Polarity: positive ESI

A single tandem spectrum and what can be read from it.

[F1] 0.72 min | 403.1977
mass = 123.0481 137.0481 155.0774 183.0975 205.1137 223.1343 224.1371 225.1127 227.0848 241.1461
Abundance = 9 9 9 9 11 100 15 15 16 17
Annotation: Best ion formula, uncertain: C19H31O9+. This scan alone may not settle the call.
